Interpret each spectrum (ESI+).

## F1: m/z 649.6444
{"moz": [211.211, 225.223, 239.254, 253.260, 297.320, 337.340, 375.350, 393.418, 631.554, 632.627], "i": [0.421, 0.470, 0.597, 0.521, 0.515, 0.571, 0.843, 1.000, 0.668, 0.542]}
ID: Tentative composition C43H85O3+. This scan alone may not settle the call. Much of the strong signal is not assigned to this ion. Observed at 4549 s.

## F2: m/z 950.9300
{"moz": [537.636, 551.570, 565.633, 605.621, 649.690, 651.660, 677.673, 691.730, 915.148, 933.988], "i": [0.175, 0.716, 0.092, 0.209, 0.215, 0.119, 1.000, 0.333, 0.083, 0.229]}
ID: Tentative composition C61H122NO5+. The selected precursor is its M+2 isotope peak. Observed at 4551 s.

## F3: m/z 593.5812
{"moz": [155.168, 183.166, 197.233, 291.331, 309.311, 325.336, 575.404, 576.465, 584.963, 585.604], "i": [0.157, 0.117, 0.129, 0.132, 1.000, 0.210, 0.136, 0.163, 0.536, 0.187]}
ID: Tentative composition C39H77O3+. Much of the strong signal is not assigned to this ion. Observed at 4555 s.

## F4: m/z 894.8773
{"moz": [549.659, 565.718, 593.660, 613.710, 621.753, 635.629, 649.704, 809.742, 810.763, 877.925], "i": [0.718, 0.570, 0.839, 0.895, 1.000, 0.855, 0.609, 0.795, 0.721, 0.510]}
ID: Tentative composition C57H116NO5+. This scan alone may not settle the call. Observed at 4559 s.

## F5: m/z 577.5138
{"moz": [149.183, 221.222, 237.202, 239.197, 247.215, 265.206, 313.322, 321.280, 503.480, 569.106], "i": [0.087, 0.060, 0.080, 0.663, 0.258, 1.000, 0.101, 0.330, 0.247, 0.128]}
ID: The ion is C37H69O4+. This scan alone may not settle the call. Observed at 4565 s.

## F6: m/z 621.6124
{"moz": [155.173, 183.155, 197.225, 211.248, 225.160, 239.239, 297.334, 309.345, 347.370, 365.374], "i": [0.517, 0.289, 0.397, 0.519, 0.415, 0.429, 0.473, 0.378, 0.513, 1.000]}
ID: Tentative composition C41H81O3+. Much of the strong signal is not assigned to this ion. Observed at 4567 s.

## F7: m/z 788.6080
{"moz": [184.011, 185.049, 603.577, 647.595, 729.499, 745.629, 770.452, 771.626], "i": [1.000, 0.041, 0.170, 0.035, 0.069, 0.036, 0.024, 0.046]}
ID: Tentative composition C44H87NO8P+. (p = 0.65). Observed at 4568 s.

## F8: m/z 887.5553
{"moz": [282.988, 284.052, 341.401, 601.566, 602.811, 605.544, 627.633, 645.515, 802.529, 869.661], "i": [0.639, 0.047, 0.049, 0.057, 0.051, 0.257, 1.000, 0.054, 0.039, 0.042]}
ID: Tentative composition C52H80NaO10+. This scan alone may not settle the call. Observed at 4578 s.

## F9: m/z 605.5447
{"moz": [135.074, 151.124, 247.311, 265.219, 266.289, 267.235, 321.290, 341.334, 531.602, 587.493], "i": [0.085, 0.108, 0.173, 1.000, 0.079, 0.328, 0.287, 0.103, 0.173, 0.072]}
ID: The ion is C39H73O4+. This scan alone may not settle the call. Observed at 4584 s.

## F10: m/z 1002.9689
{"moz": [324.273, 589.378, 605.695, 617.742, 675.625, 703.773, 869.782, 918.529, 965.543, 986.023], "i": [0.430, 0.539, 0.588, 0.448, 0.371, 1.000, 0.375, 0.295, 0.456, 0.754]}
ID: Tentative composition C65H128NO5+. This scan alone may not settle the call. Observed at 4585 s.

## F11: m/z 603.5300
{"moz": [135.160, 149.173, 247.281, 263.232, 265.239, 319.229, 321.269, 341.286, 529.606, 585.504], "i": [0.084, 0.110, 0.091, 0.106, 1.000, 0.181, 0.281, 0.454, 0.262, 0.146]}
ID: Tentative composition C39H71O4+. Much of the strong signal is not assigned to this ion. Observed at 4590 s.

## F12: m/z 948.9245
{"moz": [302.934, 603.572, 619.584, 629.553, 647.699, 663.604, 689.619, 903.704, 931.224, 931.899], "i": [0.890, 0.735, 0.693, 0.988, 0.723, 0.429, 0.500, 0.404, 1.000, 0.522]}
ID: Tentative composition C61H122NO5+. Much of the strong signal is not assigned to this ion. Observed at 4605 s.

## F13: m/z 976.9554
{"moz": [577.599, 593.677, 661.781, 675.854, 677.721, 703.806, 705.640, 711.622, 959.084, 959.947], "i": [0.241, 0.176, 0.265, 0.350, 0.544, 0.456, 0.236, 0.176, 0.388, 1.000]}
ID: Tentative composition C63H126NO5+. This scan alone may not settle the call. Observed at 4617 s.

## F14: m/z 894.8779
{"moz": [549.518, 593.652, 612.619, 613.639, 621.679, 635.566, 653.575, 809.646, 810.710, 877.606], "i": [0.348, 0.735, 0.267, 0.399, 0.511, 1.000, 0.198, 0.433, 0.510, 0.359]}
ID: Tentative composition C57H116NO5+. Observed at 4619 s.

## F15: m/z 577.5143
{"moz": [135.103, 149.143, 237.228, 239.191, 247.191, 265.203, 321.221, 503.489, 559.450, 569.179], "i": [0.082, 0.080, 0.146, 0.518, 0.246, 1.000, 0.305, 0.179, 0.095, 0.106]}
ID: The ion is C37H69O4+. This scan alone may not settle the call. Observed at 4629 s.

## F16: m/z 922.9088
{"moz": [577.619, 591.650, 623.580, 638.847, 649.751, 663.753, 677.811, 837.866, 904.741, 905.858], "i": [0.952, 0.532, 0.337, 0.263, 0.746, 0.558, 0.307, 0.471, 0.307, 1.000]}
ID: Tentative composition C59H120NO5+. This scan alone may not settle the call. Observed at 4631 s.

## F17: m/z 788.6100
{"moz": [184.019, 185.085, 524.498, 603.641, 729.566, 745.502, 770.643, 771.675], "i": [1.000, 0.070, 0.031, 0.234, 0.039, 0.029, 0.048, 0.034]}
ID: Tentative composition C44H87NO8P+. Much of the strong signal is not assigned to this ion. Observed at 4640 s.

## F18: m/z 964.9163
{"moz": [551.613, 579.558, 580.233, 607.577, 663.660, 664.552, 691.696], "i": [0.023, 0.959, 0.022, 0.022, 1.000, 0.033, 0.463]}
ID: The ion is C61H122NO6+. This scan alone may not settle the call. Observed at 4641 s.

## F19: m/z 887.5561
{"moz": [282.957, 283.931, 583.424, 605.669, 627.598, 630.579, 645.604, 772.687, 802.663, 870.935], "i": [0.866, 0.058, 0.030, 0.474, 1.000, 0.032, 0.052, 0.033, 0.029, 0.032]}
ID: Tentative composition C45H85NaO13P+. This scan alone may not settle the call. Observed at 4645 s.

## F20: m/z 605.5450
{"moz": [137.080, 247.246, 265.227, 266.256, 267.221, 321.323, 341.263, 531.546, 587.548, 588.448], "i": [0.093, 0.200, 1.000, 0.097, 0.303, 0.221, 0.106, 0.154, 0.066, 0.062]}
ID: Tentative composition C39H73O4+. Observed at 4647 s.

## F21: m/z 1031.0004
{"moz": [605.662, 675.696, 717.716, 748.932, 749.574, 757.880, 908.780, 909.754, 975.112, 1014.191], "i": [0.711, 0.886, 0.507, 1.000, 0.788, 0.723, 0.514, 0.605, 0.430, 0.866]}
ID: Tentative composition C67H132NO5+. This scan alone may not settle the call. Observed at 4649 s.

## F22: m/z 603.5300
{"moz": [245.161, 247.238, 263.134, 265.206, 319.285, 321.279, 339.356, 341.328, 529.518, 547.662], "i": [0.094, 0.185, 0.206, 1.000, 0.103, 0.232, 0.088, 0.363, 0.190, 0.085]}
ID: Tentative composition C39H71O4+. Observed at 4651 s.

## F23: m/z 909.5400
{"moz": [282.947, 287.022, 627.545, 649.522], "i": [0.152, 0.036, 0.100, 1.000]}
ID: Likely formula C49H81O13P ([M+H]+, ion C49H82O13P+). (p = 0.74). Observed at 4677 s.
Peaks:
  649.522: C36H73O9+
  282.947: C6H4O11P+

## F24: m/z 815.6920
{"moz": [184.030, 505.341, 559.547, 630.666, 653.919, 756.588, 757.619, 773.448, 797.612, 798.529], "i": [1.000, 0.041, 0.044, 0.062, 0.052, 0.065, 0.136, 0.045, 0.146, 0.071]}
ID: Tentative composition C47H96N2O6P+. (p = 0.55). Observed at 4686 s.
Peaks:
  757.619: C43H86N2O6P+

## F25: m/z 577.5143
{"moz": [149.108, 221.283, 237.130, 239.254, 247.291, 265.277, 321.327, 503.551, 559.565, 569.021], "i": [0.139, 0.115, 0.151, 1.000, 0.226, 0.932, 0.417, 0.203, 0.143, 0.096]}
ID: The ion is C37H69O4+. This scan alone may not settle the call. Observed at 4695 s.

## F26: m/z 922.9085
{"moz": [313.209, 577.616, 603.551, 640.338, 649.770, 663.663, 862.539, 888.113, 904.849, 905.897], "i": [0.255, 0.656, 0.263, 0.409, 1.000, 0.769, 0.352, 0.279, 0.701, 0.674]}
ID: Tentative composition C59H120NO5+. Observed at 4696 s.

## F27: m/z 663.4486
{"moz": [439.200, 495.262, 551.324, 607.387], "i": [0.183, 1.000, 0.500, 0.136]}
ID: [M+H]+ of C42H63O4P; probably Tris(2,4-di-tert-butylphenyl)phosphate, CC(C)(C)c1ccc(OP(=O)(Oc2ccc(C(C)(C)C)cc2C(C)(C)C)Oc2ccc(C(C)(C)C)cc2C(C)(C)C)c(C(C)(C)C)c1 or a near isomer. Likely class: Organic phosphoric acids and derivatives. (p = 0.75). Observed at 4699 s.
Peaks:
  607.387: C38H56O4P+
  551.324: C34H48O4P+
  495.262: C30H40O4P+
  439.200: C26H32O4P+
Structure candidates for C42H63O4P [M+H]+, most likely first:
  Tris(2,4-di-tert-butylphenyl)phosphate, CC(C)(C)c1ccc(OP(=O)(Oc2ccc(C(C)(C)C)cc2C(C)(C)C)Oc2ccc(C(C)(C)C)cc2C(C)(C)C)c(C(C)(C)C)c1 0.43
  tris(3,5-ditert-butylphenyl) phosphate, CC(C)(C)c1cc(OP(=O)(Oc2cc(C(C)(C)C)cc(C(C)(C)C)c2)Oc2cc(C(C)(C)C)cc(C(C)(C)C)c2)cc(C(C)(C)C)c1 0.04
  something else 0.53

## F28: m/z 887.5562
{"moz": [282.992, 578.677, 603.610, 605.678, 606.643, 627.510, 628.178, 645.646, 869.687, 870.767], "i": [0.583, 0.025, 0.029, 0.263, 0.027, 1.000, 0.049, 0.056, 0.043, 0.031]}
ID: Tentatively the lipid PI 38:4 (C47H83O13P, [M+H]+). This scan alone may not settle the call. (p = 0.69). Observed at 4704 s.
Peaks:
  627.510: C44H67O2+

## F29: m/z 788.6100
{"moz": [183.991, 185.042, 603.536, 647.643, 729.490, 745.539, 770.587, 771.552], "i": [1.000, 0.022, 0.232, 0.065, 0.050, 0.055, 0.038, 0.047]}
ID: Tentative composition C44H87NO8P+. This scan alone may not settle the call. (p = 0.70). Observed at 4706 s.
Peaks:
  183.991: C7H5O4P+•

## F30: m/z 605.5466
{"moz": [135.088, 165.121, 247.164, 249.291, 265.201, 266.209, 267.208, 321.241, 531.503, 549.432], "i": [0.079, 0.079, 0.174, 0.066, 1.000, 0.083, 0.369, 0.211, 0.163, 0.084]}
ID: The ion is C39H73O4+. This scan alone may not settle the call. Observed at 4712 s.

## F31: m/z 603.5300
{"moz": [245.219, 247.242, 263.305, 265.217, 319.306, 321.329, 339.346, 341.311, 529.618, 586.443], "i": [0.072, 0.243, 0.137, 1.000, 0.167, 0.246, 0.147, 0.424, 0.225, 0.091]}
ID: Tentative composition C39H71O4+. Observed at 4715 s.

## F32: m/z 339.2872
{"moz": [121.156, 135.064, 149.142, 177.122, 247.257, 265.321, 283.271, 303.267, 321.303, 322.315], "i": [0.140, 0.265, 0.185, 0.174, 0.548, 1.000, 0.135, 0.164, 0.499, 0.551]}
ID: Tentative composition C21H39O3+. This scan alone may not settle the call. Much of the strong signal is not assigned to this ion. Observed at 4747 s.

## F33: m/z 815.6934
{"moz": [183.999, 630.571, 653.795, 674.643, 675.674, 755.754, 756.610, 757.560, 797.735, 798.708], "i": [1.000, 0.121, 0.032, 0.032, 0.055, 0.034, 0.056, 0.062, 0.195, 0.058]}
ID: Tentatively the lipid SM 42:1;O2 (C47H96N2O6P, [M]+). (p = 0.56). Observed at 4749 s.
Peaks:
  675.674: C44H87N2O2+
  183.999: C3H7NO6P+

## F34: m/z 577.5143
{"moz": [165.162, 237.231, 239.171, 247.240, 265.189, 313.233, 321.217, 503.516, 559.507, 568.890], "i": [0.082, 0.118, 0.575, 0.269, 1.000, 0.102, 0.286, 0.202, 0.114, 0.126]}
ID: Tentative composition C37H69O4+. Observed at 4758 s.

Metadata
Sample origin: Homo sapiens
MS platform: LTQ Orbitrap Velos
Preparation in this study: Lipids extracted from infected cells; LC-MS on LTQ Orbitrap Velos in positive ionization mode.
Sample metadata: method: lipidomics, positive ionization, LTQ Orbitrap Velos; strain: 2B4; dose: MOI 5; time: 36 h post-infection; material: cells; treatment: icSARS-CoV delta ORF6 mutant infection
Title: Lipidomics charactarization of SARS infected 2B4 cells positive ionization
